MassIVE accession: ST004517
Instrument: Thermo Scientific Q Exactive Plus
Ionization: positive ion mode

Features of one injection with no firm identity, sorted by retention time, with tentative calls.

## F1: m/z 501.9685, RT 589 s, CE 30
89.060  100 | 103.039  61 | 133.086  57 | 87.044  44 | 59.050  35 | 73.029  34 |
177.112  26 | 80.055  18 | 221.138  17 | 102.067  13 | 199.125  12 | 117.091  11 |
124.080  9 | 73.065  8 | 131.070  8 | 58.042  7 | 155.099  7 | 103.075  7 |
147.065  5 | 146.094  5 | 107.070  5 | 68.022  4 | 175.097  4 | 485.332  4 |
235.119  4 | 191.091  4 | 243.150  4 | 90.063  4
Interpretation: Small ions: 147.065 C6H11O4+, 131.070 C6H11O3+, 117.091 C6H13O2+, 103.075 C5H11O2+, 103.039 C4H7O3+, 89.060 C4H9O2+, 87.044 C4H7O2+, 73.065 C4H9O+, 73.029 C3H5O2+, 59.050 C3H7O+. Formula: undetermined. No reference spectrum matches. The spectrum may be mixed.

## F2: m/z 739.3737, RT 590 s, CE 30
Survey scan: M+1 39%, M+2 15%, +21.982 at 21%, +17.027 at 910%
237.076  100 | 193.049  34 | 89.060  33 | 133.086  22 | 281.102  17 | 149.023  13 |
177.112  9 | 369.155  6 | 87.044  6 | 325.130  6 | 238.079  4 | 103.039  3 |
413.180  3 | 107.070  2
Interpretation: Ion formula probably C34H59O17+.
Annotated peaks: 87.044 C4H7O2+; 89.060 C4H9O2+; 149.023 C8H5O3+; 177.112 C8H17O4+; 193.049 C10H9O4+; 237.076 C12H13O5+; 281.102 C14H17O6+; 369.155 C18H25O8+

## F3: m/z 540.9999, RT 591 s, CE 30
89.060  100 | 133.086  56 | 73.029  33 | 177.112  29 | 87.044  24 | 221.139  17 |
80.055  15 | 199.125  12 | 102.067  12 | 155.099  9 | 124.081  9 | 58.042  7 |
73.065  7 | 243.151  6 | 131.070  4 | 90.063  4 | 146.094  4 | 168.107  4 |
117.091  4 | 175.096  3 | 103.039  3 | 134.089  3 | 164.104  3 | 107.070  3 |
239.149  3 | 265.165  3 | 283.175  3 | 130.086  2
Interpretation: Reads as multiply charged ion. Another ion of the same compound would help confirm this. The spectrum may be mixed.

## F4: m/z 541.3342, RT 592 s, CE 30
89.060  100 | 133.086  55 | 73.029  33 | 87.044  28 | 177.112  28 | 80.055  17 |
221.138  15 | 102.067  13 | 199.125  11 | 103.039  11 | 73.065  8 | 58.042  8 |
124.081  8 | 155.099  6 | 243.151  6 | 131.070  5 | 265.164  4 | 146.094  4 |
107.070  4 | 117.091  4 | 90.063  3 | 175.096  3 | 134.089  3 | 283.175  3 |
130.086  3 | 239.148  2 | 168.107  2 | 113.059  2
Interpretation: Small ions: 131.070 C6H11O3+, 103.039 C4H7O3+, 89.060 C4H9O2+, 87.044 C4H7O2+, 73.065 C4H9O+, 73.029 C3H5O2+. Formula: undetermined. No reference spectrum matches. The spectrum may be mixed.

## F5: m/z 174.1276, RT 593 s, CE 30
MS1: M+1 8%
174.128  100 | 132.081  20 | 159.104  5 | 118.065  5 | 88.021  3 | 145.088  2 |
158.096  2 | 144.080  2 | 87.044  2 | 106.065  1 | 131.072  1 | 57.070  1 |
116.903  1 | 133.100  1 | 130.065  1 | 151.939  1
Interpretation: [M+H]+ of C12H15N; best candidate, uncertain: 2,2,4-Trimethyl-1,2-dihydroquinoline, CC1=CC(C)(C)Nc2ccccc21. Class: Quinolines and derivatives.
Candidates for C12H15N [M+H]+, with the chance of each: 2,2,4-Trimethyl-1,2-dihydroquinoline, CC1=CC(C)(C)Nc2ccccc21 (64%); not listed (36%)
Annotated peaks: 57.070 C4H9+ (C8H7N lost); 106.065 C7H8N+ (C5H8 lost); 118.065 C8H8N+ (C4H8 lost); 130.065 C9H8N+ (C3H8 lost); 132.081 C9H10N+ (C3H6 lost); 144.080 C10H10N+ (C2H6 lost); 145.088 C10H11N+•; 158.096 C11H12N+ (CH4 lost); 159.104 C11H13N+•; 174.128 precursor

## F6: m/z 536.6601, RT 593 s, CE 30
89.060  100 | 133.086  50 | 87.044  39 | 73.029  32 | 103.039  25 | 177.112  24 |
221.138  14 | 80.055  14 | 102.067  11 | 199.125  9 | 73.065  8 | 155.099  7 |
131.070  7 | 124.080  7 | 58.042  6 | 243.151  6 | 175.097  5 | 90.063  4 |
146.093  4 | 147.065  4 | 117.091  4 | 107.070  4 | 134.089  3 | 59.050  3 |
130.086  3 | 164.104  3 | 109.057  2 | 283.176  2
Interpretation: Small ions: 131.070 C6H11O3+, 103.039 C4H7O3+, 89.060 C4H9O2+, 87.044 C4H7O2+, 73.065 C4H9O+, 73.029 C3H5O2+. Formula: undetermined. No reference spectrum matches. The spectrum may be mixed.

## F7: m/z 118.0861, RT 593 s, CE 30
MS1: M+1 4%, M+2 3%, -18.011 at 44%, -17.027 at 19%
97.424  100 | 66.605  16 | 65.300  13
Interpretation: Ion formula probably C5H12NO2+. This scan alone may not settle the call. Some main peaks are unassigned, so the spectrum may be mixed.

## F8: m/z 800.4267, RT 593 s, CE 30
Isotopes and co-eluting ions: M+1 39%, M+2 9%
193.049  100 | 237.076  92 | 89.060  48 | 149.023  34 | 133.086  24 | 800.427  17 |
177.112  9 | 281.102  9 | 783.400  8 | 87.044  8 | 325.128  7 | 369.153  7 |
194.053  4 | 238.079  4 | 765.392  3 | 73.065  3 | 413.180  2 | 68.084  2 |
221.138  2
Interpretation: Ion formula probably C36H66NO18+.
Annotated peaks: 87.044 C4H7O2+; 89.060 C4H9O2+; 149.023 C8H5O3+; 177.112 C8H17O4+; 193.049 C10H9O4+; 237.076 C12H13O5+; 281.102 C14H17O6+; 325.128 C16H21O7+; 369.153 C18H25O8+; 783.400 C36H63O18+ (NH3 lost); 800.427 precursor
